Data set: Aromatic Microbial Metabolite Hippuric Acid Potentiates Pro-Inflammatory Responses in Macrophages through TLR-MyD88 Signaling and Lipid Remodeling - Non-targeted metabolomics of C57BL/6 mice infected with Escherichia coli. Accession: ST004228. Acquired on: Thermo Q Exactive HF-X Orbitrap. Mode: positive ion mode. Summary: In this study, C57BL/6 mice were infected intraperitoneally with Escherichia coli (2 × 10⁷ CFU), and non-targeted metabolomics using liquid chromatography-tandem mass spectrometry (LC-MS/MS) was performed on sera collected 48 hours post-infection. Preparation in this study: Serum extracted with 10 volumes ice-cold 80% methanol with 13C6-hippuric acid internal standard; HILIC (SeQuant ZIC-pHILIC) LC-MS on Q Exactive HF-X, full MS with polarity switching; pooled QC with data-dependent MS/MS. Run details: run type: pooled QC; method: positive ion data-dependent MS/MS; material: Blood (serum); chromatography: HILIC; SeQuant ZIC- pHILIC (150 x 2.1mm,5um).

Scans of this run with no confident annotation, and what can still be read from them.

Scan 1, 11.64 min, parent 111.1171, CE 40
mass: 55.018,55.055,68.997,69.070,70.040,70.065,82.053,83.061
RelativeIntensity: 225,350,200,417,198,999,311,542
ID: Neutral losses: C3H6 to 69.070, C4H8 to 55.055. Small ions: 69.070 C5H9+, 55.055 C4H7+. The spectrum may be mixed.

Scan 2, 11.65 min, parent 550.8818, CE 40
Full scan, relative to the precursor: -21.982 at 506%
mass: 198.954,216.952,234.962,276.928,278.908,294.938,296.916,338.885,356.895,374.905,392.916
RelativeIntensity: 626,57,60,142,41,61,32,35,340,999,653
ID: Likely inorganic or metal-containing ion. Confidence 0.80.

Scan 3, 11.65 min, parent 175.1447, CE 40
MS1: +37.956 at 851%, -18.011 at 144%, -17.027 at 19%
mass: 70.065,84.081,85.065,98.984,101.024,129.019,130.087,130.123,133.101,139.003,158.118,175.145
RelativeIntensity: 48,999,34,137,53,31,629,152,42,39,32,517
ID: Ion C8H19N2O2+, likely [M+H]+ of C8H18N2O2; structure open. Likely class: Carboxylic acids and derivatives. Confidence 0.79.
Peak formulas, by exact mass: 175.145 = C8H19N2O2+ (precursor) | 130.123 = C7H16NO+ loss of CH3NO | 130.087 = C6H12NO2+ loss of C2H7N | 84.081 = C5H10N+ loss of C3H9NO2 | 70.065 = C4H8N+
Structure candidates for C8H18N2O2 [M+H]+, most likely first: N6,N6-Dimethyllysine, CN(C)CCCCC(N)C(=O)O: 37% | 2-amino-6-(ethylamino)hexanoic acid, CCNCCCCC(N)C(=O)O: 5% | none of these: 58%

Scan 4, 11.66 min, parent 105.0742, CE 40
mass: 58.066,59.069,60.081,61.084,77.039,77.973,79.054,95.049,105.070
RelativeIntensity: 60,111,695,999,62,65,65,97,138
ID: Neutral losses: CO2 to 61.084. The spectrum may be mixed.

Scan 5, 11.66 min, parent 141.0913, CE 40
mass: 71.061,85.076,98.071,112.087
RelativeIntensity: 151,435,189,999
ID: Ion C8H13O2+, likely [M+H]+ of C8H12O2; structure open. The spectrum may be mixed.

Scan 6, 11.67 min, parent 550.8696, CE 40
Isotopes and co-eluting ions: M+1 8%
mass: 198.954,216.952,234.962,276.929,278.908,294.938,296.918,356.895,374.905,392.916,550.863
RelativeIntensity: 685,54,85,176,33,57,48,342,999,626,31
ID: Likely inorganic or metal-containing ion. Confidence 0.80.

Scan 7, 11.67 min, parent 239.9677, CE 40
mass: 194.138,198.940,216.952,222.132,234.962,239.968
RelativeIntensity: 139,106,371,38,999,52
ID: Likely inorganic or metal-containing ion. Confidence 0.80.

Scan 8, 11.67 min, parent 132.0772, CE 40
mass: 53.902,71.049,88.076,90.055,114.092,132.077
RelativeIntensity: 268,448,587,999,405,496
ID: Ion C4H10N3O2+, likely [M+H]+ of C4H9N3O2; structure open. The spectrum may be mixed.

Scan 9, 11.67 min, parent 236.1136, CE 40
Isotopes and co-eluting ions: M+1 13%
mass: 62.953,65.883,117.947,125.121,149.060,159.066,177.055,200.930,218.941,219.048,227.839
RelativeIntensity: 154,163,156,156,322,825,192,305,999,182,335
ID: Tentative composition C9H18NO6+. The call may need more than this one scan. Much of the strong signal is not assigned to this ion.

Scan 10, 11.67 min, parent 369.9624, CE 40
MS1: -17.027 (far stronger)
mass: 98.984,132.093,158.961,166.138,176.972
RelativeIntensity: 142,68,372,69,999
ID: Likely inorganic or metal-containing ion. Confidence 0.80.

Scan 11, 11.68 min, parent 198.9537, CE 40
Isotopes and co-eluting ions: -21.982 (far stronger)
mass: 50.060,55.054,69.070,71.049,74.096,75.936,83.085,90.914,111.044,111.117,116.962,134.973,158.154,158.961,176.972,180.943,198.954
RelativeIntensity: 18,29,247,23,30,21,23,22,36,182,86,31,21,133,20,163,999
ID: The ion is CH6NaO6P2+.

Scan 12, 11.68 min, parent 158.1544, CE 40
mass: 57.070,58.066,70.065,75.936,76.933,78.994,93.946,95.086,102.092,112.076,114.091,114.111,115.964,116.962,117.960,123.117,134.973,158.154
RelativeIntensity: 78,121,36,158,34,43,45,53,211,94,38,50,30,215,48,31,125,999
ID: Tentative composition C9H20NO+.

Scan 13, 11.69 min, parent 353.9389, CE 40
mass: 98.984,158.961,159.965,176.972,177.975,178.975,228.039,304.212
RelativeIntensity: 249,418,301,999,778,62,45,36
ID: Likely inorganic or metal-containing ion. Confidence 0.80.

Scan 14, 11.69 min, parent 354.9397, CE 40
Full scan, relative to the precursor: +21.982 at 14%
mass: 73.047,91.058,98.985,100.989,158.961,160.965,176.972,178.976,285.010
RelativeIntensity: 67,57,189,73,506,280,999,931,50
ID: Likely inorganic or metal-containing ion. Confidence 0.80.

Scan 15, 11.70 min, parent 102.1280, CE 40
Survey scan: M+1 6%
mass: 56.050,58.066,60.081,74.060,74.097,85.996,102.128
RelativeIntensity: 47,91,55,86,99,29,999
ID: The ion is C6H16N+. Likely class: Organonitrogen compounds. This scan alone may not settle the call. Confidence 0.98.
Peak formulas, by exact mass: 102.128 = C6H16N+ (precursor) | 74.097 = C4H12N+ loss of C2H4 | 60.081 = C3H10N+ loss of C3H6 | 58.066 = C3H8N+ loss of C3H8

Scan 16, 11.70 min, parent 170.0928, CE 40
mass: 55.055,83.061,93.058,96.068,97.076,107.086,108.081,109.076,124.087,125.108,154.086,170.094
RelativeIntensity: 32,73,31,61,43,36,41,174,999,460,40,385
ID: Likely 1-Methyl-L-histidine, Cn1cnc(CC(N)C(=O)O)c1 (C7H11N3O2, [M+H]+). Likely class: Carboxylic acids and derivatives. Confidence 0.75.
Peak formulas, by exact mass: 170.094 = C7H12N3O2+ (precursor) | 124.087 = C6H10N3+ loss of CH2O2 | 109.076 = C6H9N2+ loss of CH3NO2 | 97.076 = C5H9N2+ from *Cc1cn(C)cn1 | 83.061 = C4H7N2+ from *c1cn(C)cn1
Structure candidates for C7H11N3O2 [M+H]+, most likely first: 1-Methyl-L-histidine, Cn1cnc(CC(N)C(=O)O)c1: 75% | 3-methylhistidine, Cn1cncc1CC(N)C(=O)O: 4% | none of these: 21%

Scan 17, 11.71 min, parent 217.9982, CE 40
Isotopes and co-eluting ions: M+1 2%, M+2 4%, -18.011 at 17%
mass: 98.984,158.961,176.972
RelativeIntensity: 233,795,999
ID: Tentative composition C3H10NO6P2+. Likely class: Organic phosphonic acids and derivatives. Confidence 0.68.
Peak formulas, by exact mass: 176.972 = CH7O6P2+ loss of C2H3N | 158.961 = CH5O5P2+ loss of C2H5NO

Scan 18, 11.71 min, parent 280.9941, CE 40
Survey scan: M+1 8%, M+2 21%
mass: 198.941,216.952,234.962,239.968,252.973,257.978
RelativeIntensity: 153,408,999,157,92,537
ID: Likely inorganic or metal-containing ion. Confidence 0.80.

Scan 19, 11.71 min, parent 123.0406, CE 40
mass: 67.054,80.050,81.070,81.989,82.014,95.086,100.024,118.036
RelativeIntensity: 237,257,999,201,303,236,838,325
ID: Probably not a sample metabolite as such: magnesium adduct ion, MgC4H7N2O+. Confidence 0.75. The spectrum may be mixed.

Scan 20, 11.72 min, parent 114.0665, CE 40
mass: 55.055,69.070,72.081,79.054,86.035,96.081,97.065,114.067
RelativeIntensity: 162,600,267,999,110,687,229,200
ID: Tentative composition C4H8N3O+. The spectrum may be mixed.

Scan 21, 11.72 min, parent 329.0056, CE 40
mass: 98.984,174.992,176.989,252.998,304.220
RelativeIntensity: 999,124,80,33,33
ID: Tentative composition C9H19Cl3O4P+. Likely class: Organic phosphoric acids and derivatives. The selected precursor is its M+2 isotope peak. Confidence 0.85.

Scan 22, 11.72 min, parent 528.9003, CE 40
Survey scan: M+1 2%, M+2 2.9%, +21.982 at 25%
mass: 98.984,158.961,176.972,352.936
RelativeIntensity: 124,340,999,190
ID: Likely inorganic or metal-containing ion. Confidence 0.80.

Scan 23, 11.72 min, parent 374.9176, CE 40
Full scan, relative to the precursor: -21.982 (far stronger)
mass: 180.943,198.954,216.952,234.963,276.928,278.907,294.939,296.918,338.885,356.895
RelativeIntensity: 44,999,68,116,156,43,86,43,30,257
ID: Likely inorganic or metal-containing ion. Confidence 0.80.

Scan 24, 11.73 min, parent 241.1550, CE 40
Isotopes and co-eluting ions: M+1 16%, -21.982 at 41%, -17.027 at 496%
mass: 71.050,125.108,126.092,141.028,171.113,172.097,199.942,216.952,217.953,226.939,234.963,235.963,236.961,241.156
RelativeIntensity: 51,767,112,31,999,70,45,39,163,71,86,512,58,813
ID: Tentative composition C12H21N2O3+. Confidence 0.64.
Peak formulas, by exact mass: 241.156 = C12H21N2O3+ (precursor) | 172.097 = C8H14NO3+ loss of C4H7N | 171.113 = C8H15N2O2+ loss of C4H6O | 126.092 = C7H12NO+ | 125.108 = C7H13N2+ | 71.050 = C4H7O+

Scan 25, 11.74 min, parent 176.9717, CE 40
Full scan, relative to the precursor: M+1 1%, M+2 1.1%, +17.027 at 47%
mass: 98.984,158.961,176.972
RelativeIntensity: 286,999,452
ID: [M+H]+ of CH6O6P2; best candidate, uncertain: Medronic acid, O=P(O)(O)CP(=O)(O)O. Likely class: Organic phosphonic acids and derivatives. Confidence 0.54.
Peak formulas, by exact mass: 176.972 = CH7O6P2+ (precursor) | 158.961 = CH5O5P2+ loss of H2O
Structure candidates for CH6O6P2 [M+H]+, most likely first: Medronic acid, O=P(O)(O)CP(=O)(O)O: 54% | none of these: 46%
